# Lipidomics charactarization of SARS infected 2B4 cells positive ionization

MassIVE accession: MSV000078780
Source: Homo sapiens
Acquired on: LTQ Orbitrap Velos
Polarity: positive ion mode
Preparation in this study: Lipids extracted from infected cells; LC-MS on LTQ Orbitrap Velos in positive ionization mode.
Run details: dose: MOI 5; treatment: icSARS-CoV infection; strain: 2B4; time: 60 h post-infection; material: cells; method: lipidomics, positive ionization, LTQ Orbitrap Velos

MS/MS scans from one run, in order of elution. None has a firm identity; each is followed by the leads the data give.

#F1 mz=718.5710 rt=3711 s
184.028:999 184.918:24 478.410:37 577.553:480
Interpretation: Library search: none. Candidate ion formulas, none certain: C40H81NO7P+, score 0.44. Precursor loses C2H8NO4P to 577.553.

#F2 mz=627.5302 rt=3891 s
91.054:177[C7H7+] 93.069:135[C7H9+] 95.085:349[C7H11+] 97.101:125[C7H13+] 105.069:163[C8H9+] 107.085:93[C8H11+] 109.100:224[C8H13+] 111.116:70[C8H15+] 117.069:87[C9H9+] 119.085:261[C9H11+] 121.100:112[C9H13+] 123.116:100[C9H15+] 131.085:96[C10H11+] 133.100:182[C10H13+] 135.116:66[C10H15+] 145.100:65[C11H13+] 147.116:93[C11H15+] 161.131:67[C12H17+] 203.178:157[C15H23+] 341.303:999[C21H41O3+] 395.313:91[C24H43O4+] 627.531:210[C41H71O4+ (precursor)]
Interpretation: Tentative composition C41H71O4+.

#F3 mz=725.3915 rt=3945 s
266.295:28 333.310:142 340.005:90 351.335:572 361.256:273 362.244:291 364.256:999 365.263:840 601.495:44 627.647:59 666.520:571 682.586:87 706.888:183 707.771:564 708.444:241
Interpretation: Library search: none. No confident formula.
